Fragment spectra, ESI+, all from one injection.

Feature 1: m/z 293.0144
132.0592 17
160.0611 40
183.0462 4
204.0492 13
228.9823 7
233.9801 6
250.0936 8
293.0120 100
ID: [M+Na]+ of C9H10N4O2S2, probably sulfamethizole, Cc1nnc(NS(=O)(=O)c2ccc(N)cc2)s1. Likely class: Benzene and substituted derivatives. This ion alone may not settle the call. Retention time: 2.5 min.

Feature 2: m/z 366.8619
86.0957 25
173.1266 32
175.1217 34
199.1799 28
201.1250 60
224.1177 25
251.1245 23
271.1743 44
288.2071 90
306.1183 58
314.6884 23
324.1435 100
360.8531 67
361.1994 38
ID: Small ions: 86.0957 C5H12N+. Possible markers: 86.0957 (leucine or isoleucine immonium). Retention time: 2.5 min.

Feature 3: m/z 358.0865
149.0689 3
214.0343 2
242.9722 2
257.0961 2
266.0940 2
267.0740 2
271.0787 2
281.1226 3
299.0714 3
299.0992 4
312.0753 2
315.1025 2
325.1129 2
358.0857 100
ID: Best ion formula, uncertain: C17H16N3O4S+. A better scan would help confirm this. Retention time: 2.6 min.

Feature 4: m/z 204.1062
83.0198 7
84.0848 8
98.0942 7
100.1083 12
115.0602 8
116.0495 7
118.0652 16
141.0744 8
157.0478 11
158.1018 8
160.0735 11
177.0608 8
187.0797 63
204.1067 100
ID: Mass differences fit NH3 to 187.0797, CH2O2 to 158.1018. Best ion formula, uncertain: C9H18NO2S+. A better scan would help confirm this. Retention time: 2.6 min.

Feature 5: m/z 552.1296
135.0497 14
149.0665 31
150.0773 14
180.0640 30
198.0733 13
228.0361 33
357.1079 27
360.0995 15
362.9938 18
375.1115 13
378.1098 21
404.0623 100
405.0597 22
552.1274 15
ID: Peaks explained: 228.0361 C5H10NO9+, 198.0733 C4H12N3O6+, 180.0640 C9H10NO3+, 150.0773 C5H12NO4+. Best ion formula, uncertain: C23H26N3O11S+. Retention time: 2.6 min.

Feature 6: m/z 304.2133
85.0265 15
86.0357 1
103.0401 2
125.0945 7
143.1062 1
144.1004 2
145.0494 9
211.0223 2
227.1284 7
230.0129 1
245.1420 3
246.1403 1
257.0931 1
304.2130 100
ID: Mass differences fit C3H9N to 245.1420. The ion is C15H30NO5+. Likely class: Fatty Acyls. A better scan would help confirm this. Retention time: 2.6 min.

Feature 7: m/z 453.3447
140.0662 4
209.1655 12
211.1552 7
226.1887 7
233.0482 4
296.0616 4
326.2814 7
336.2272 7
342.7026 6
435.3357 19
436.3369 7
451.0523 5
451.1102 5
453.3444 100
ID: Mass differences fit H2O to 435.3357. The ion is C24H45N4O4+. A better scan would help confirm this. Retention time: 2.7 min.

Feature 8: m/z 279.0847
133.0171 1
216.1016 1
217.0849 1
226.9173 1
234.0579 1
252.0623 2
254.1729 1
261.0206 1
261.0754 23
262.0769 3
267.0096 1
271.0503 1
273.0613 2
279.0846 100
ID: Mass differences fit H2O to 261.0754. Best ion formula, uncertain: C12H16NaO6+. A better scan would help confirm this. Retention time: 2.7 min.

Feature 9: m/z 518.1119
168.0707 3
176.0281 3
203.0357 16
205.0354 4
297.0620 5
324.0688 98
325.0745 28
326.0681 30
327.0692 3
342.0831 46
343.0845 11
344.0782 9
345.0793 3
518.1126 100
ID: Mass differences fit C6H8O6 to 342.0831. Tentatively 1-hydroxymidazolam beta-glucuronide, O=C(O)C1OC(OCc2ncc3n2-c2ccc(Cl)cc2C(c2ccccc2F)=NC3)C(O)C(O)C1O or a related isomer (C24H21ClFN3O7, [M+H]+). Likely class: Benzodiazepines. Retention time: 2.8 min.
Ranked candidates for C24H21ClFN3O7 [M+H]+: 1-hydroxymidazolam beta-glucuronide, O=C(O)C1OC(OCc2ncc3n2-c2ccc(Cl)cc2C(c2ccccc2F)=NC3)C(O)C(O)C1O 66%; 4-hydroxymidazolam beta-glucuronide, Cc1ncc2n1-c1ccc(Cl)cc1C(c1ccccc1F)=NC2OC1OC(C(=O)O)C(O)C(O)C1O 5%; other 29%

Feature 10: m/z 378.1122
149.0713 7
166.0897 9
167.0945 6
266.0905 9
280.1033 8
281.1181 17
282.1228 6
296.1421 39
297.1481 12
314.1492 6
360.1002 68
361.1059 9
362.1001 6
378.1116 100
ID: Mass differences fit H2O to 360.1002. Best ion formula, uncertain: C17H20N3O5S+. Retention time: 2.8 min.

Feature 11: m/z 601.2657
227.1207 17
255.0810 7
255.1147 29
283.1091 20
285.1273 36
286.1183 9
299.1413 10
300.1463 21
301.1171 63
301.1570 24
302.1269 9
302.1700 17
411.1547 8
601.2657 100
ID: Best ion formula, uncertain: C33H37N4O7+. A better scan would help confirm this. Retention time: 2.9 min.

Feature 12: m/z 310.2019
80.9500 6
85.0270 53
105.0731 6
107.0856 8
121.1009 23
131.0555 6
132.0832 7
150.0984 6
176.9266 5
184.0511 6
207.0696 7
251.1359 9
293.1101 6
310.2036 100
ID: Main product ions: 121.1009 C9H13+, 107.0856 C8H11+, 85.0270 C4H5O2+. Best ion formula, uncertain: C17H28NO4+. Likely class: Fatty Acyls. Retention time: 3.0 min.

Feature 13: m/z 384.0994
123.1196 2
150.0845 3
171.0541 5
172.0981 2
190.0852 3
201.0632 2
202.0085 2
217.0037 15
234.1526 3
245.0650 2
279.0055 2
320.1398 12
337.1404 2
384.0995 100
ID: [M+Na]+ of C17H19N3O4S, probably Omeprazole sulfone, COc1ccc2nc(S(=O)(=O)Cc3ncc(C)c(OC)c3C)[nH]c2c1. Likely class: Benzimidazoles. This ion alone may not settle the call. Retention time: 3.0 min.

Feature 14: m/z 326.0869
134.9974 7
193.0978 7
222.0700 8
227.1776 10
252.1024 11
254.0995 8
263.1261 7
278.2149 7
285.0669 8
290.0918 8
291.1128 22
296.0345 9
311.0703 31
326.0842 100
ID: Best ion formula, uncertain: C18H14ClFN3+. Retention time: 3.0 min.

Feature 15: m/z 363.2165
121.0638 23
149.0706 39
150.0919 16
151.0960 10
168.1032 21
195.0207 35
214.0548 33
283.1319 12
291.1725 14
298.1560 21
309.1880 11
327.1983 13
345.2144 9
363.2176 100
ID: Mass differences fit 2 H2O to 327.1983. The ion is C21H31O5+. A better scan would help confirm this. Retention time: 3.1 min.

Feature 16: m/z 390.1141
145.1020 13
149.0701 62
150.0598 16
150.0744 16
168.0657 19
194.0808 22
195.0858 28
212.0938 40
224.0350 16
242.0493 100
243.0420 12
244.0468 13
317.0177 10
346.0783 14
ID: Main product ions: 242.0493 C10H12NO4S+, 195.0858 C11H15OS+, 149.0701 C8H9N2O+. [M+H]+ of C18H19N3O5S, probably COC(=O)c1cnc(CS(=O)c2nc3ccc(OC)cc3[nH]2)c(C)c1OC. Likely class: Benzimidazoles. Retention time: 3.1 min.
Ranked candidates for C18H19N3O5S [M+H]+: COC(=O)c1cnc(CS(=O)c2nc3ccc(OC)cc3[nH]2)c(C)c1OC 70%; other 30%

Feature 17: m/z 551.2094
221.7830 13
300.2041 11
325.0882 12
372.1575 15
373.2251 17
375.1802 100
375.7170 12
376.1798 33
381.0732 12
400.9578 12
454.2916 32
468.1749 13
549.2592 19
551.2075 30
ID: Mass differences fit C6H8O6 to 375.1802. Best ion formula, uncertain: C25H36NaO12+. A better scan would help confirm this. Retention time: 3.2 min.

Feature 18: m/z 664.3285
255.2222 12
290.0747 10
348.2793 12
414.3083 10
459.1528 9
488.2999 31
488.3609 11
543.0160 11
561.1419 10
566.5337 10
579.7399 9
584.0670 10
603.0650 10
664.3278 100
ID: Mass differences fit C6H8O6 to 488.2999. Best ion formula, uncertain: C32H51NNaO12+. This ion alone may not settle the call. Retention time: 3.2 min.

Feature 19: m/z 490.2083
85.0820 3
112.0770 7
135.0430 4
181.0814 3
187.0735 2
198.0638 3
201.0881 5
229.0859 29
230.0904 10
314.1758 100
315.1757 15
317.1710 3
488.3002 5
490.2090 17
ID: Mass differences fit C6H8O6 to 314.1758. Peaks explained: 314.1758 C19H24NO3+, 229.0859 C14H13O3+. Likely formula C25H31NO9 ([M+H]+, ion C25H32NO9+). Likely class: Organooxygen compounds. Retention time: 3.2 min.
Ranked candidates for C25H31NO9 [M+H]+: COc1cc(C=CC=CC=CC(=O)N2CCCCC2)ccc1OC1OC(C(=O)O)C(O)C(O)C1O (in silico) 12%; other 88%

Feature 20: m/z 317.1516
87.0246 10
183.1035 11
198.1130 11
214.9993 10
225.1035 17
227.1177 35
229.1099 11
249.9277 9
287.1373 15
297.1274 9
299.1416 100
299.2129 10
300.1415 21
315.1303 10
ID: Mass differences fit H2O to 299.1416. Best ion formula, uncertain: C17H21N2O4+. A better scan would help confirm this. Retention time: 3.3 min.

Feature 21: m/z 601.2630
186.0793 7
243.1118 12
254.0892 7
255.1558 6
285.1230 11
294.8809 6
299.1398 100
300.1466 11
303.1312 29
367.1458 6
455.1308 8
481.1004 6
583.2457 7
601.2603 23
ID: Best ion formula, uncertain: C33H37N4O7+. A better scan would help confirm this. Retention time: 3.3 min.

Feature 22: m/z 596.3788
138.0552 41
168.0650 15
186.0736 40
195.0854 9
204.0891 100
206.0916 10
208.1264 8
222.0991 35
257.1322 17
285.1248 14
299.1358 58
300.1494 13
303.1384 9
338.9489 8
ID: Fragment formulas: 299.1358 C11H23O9+, 222.0991 C8H16NO6+, 204.0891 C8H14NO5+, 138.0552 C7H8NO2+. Best ion formula, uncertain: C32H54NO9+. Retention time: 3.3 min.
Ranked candidates for C32H53NO9 [M+H]+: CC(=O)NC1C(OC2CCC3(C)C(C2)CC(O)C2C3CCC3(C)C(C(C)CCC(=O)O)CCC23)OC(CO)C(O)C1O 22%; CC(=O)NC1C(OC2CCC3(C)C(CCC4C3CC(O)C3(C)C(C(C)CCC(=O)O)CCC43)C2)OC(CO)C(O)C1O 11%; CC(=O)NC1C(OC2CCC3(C)C(C2)C(O)CC2C4CCC(C(C)CCC(=O)O)C4(C)CCC23)OC(CO)C(O)C1O 10%; CC(=O)NC1C(OC2CC3C4CCC(C(C)CCC(=O)O)C4(C)CCC3C3(C)CCC(O)CC23)OC(CO)C(O)C1O 3%; other 54%

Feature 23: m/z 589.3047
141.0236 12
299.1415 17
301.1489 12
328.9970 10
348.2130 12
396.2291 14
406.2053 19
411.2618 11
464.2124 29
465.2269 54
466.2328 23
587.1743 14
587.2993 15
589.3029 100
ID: Best ion formula, uncertain: C30H46NaO10+. This ion alone may not settle the call. Retention time: 3.3 min.

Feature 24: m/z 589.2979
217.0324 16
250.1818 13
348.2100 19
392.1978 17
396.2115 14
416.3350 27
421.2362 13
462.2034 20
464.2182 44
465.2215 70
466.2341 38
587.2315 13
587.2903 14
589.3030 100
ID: Best ion formula, uncertain: C30H46NaO10+. This ion alone may not settle the call. Retention time: 3.3 min.

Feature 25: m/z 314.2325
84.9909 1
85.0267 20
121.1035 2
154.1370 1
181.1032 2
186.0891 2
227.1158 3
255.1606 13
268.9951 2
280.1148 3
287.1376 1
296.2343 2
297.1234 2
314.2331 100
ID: Mass differences fit C3H9N to 255.1606. Fragment formulas: 255.1606 C14H23O4+, 85.0267 C4H5O2+. Best ion formula, uncertain: C17H32NO4+. Likely class: Fatty Acyls. Retention time: 3.3 min.

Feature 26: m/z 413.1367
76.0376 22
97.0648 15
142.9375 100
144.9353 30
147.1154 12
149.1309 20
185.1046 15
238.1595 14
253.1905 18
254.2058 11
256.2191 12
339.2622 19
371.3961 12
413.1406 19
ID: Small ions: 76.0376 C2H6NO2+. Retention time: 3.3 min.

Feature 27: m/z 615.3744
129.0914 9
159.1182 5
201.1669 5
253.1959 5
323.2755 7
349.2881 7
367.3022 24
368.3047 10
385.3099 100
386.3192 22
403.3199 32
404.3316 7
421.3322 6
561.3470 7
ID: Likely formula C32H54O11 ([M+H]+, ion C32H55O11+). Likely class: Steroids and steroid derivatives. Retention time: 3.3 min.

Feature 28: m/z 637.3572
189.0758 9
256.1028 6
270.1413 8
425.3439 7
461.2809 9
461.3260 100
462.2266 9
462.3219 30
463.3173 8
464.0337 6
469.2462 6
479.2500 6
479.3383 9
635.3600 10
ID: Mass differences fit C6H8O6 to 461.3260. Best ion formula, uncertain: C32H54NaO11+. This ion alone may not settle the call. Retention time: 3.4 min.

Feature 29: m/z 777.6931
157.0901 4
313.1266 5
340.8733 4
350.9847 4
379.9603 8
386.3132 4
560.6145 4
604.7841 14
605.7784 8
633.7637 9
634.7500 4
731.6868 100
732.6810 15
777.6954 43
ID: Mass differences fit CH2O2 to 731.6868. Best ion formula, uncertain: C47H94NaO6+. A better scan would help confirm this. Retention time: 3.4 min.

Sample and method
Source: Homo sapiens
Mass spectrometer: maXis
Preparation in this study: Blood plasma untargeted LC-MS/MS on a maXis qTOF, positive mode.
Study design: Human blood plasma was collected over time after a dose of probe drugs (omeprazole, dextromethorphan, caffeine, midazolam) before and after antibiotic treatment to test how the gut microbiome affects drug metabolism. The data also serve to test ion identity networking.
Sample: time: 120 min after dosing; material: blood plasma; clinical group: after antibiotics; treatment: probe drugs (omeprazole, dextromethorphan, caffeine, midazolam); method: LC-MS/MS positive mode maXis
Project: INN - Drug Metabolism Blood
MassIVE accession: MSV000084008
